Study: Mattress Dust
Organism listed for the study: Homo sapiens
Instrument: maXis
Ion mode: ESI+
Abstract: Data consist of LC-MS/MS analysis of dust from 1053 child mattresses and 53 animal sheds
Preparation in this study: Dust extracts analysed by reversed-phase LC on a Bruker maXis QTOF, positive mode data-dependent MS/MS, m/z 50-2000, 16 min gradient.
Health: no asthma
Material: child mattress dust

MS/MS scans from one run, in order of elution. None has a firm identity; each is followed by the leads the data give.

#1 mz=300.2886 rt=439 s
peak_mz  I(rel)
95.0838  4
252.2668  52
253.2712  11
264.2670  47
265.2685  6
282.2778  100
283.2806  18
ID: Likely formula C18H37NO2 ([M+H]+, ion C18H38NO2+). A better scan would help confirm this. Estimated probability 0.76.

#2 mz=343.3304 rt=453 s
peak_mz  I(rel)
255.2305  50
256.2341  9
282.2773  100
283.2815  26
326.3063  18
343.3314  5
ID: Likely formula C20H42N2O2 ([M+H]+, ion C20H43N2O2+). Estimated probability 0.98.
Ranked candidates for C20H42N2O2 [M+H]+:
  N-[2-(2-hydroxyethylamino)ethyl]hexadecanamide, CCCCCCCCCCCCCCCC(=O)NCCNCCO (0.30)
  CCCCCCCCCCCCCCCC(=O)N(CCN)CCO (in silico) (0.09)
  not listed (0.61)

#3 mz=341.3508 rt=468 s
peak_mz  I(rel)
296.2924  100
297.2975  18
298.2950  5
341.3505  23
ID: [M+H]+ of C21H44N2O; probably N-[3-(dimethylamino)propyl]hexadecanamide, CCCCCCCCCCCCCCCC(=O)NCCCN(C)C or a near isomer. Class: Fatty Acyls. Estimated probability 0.74.
Ranked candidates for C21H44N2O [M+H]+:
  N-[3-(dimethylamino)propyl]hexadecanamide, CCCCCCCCCCCCCCCC(=O)NCCCN(C)C (0.74)
  not listed (0.26)

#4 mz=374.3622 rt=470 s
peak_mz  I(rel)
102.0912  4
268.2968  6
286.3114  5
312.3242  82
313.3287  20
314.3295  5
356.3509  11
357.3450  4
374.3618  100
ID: [M+H]+ of C22H47NO3; probably 2-[hexadecyl-[2-(2-hydroxyethoxy)ethyl]amino]ethanol, CCCCCCCCCCCCCCCCN(CCO)CCOCCO or a near isomer. Class: Organonitrogen compounds. Estimated probability 0.72.
Ranked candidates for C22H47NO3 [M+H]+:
  2-[hexadecyl-[2-(2-hydroxyethoxy)ethyl]amino]ethanol, CCCCCCCCCCCCCCCCN(CCO)CCOCCO (0.72)
  not listed (0.28)

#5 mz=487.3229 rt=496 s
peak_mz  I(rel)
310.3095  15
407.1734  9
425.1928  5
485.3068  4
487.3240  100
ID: Ion formula probably C24H48NaO8+. This ion alone may not settle the call.

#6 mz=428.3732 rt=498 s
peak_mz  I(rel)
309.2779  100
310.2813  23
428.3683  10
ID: [M]+ of C25H50NO4; a weak lead is CCCCCCCCC=CCCCCCCCC(=O)OCC[N+](C)(CCO)CCO or something close to it. Estimated probability 0.59.
Ranked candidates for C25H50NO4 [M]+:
  CCCCCCCCC=CCCCCCCCC(=O)OCC[N+](C)(CCO)CCO (0.59)
  not listed (0.41)

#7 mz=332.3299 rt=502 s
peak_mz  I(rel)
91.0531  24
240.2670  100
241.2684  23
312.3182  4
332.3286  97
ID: [M]+ of C23H42N; a weak lead is dodecyl-[(4-ethylphenyl)methyl]-dimethylazanium, CCCCCCCCCCCC[N+](C)(C)Cc1ccc(CC)cc1 or something close to it. A better scan would help confirm this. Estimated probability 0.54.
Ranked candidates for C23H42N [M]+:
  dodecyl-[(4-ethylphenyl)methyl]-dimethylazanium, CCCCCCCCCCCC[N+](C)(C)Cc1ccc(CC)cc1 (0.54)
  not listed (0.46)

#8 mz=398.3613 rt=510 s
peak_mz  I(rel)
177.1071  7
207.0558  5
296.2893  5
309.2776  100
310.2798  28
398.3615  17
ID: Composition C24H48NO3+; not identified further. A better scan would help confirm this. Estimated probability 0.96.
Ranked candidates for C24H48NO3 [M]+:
  CCCCCCCCC=CCCCCCCCC(=O)OCC[N+](C)(C)CCO (0.18)
  not listed (0.82)

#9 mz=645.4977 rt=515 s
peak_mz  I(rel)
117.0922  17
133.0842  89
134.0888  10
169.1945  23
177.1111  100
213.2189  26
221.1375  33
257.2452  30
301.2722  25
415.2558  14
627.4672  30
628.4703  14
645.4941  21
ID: Tentative formulas, best first: C35H70N2O6P+ (score 0.47, explains 95%); C34H69N4O5S+ (score 0.24, explains 100%); C35H69N2O8+ (score 0.10, explains 95%). Fragments with one fitting formula: 169.1945 C12H25+.

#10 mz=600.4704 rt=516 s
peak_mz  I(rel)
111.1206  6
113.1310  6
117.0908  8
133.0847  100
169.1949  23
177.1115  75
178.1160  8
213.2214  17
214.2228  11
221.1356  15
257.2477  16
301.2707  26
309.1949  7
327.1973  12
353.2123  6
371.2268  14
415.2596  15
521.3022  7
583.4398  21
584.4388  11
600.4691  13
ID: [M+NH4]+ of C30H62O10; a weak lead is Polidocanol, CCCCCCCCCCCCOCCOCCOCCOCCOCCOCCOCCOCCOCCO or something close to it. Class: Organooxygen compounds. Estimated probability 0.57.
Ranked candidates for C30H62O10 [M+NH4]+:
  Polidocanol, CCCCCCCCCCCCOCCOCCOCCOCCOCCOCCOCCOCCOCCO (0.57)
  not listed (0.43)

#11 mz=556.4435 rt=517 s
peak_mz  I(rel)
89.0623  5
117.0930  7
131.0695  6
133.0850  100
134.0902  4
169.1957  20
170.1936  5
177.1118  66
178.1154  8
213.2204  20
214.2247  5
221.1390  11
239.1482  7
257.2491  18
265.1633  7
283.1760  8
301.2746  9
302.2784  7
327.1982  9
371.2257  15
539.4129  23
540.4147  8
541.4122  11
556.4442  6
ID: [M+NH4]+ of C28H58O9; a weak lead is Octaethylene glycol monododecyl ether, CCCCCCCCCCCCOCCOCCOCCOCCOCCOCCOCCOCCO or something close to it. Class: Organooxygen compounds. Estimated probability 0.60.
Ranked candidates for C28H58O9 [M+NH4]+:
  Octaethylene glycol monododecyl ether, CCCCCCCCCCCCOCCOCCOCCOCCOCCOCCOCCOCCO (0.60)
  not listed (0.40)

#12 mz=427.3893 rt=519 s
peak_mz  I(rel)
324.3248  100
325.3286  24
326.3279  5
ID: [M+H]+ of C25H50N2O3; a weak lead is carboxymethyl-dimethyl-[3-(octadecanoylamino)propyl]azanium, CCCCCCCCCCCCCCCCCC(=O)NCCC[N+](C)(C)CC(=O)[O-] or something close to it. Estimated probability 0.69.
Ranked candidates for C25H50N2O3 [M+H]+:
  carboxymethyl-dimethyl-[3-(octadecanoylamino)propyl]azanium, CCCCCCCCCCCCCCCCCC(=O)NCCC[N+](C)(C)CC(=O)[O-] (0.69)
  CC(C)CCCCCCCCCCCCCCC(=O)NCCC[N+](C)(C)CC(=O)[O-] (0.06)
  not listed (0.25)

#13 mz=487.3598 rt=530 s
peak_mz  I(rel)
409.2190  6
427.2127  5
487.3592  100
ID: Ion formula probably C25H52NaO7+. This ion alone may not settle the call.

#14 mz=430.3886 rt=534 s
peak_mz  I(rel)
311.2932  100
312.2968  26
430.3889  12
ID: [M]+ of C25H52NO4; a weak lead is bis(2-hydroxyethyl)-methyl-(2-octadecanoyloxyethyl)azanium, CCCCCCCCCCCCCCCCCC(=O)OCC[N+](C)(CCO)CCO or something close to it. Estimated probability 0.62.
Ranked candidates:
  bis(2-hydroxyethyl)-methyl-(2-octadecanoyloxyethyl)azanium, CCCCCCCCCCCCCCCCCC(=O)OCC[N+](C)(CCO)CCO as [M]+ (0.62)
  2-(2-prop-2-enoxyethoxy)ethyl octadecanoate, C=CCOCCOCCOC(=O)CCCCCCCCCCCCCCCCC as [M+NH4]+ (0.04)
  2-[2-[2-(methylamino)ethoxy]ethoxy]ethyl octadecanoate, CCCCCCCCCCCCCCCCCC(=O)OCCOCCOCCNC as [M+H]+ (0.03)
  not listed (0.31)

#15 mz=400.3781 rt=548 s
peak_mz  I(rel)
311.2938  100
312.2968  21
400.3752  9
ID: [M]+ of C24H50NO3; a weak lead is 2-hydroxyethyl-dimethyl-(2-octadecanoyloxyethyl)azanium, CCCCCCCCCCCCCCCCCC(=O)OCC[N+](C)(C)CCO or something close to it. Estimated probability 0.59.
Ranked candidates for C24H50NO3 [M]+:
  2-hydroxyethyl-dimethyl-(2-octadecanoyloxyethyl)azanium, CCCCCCCCCCCCCCCCCC(=O)OCC[N+](C)(C)CCO (0.59)
  not listed (0.41)
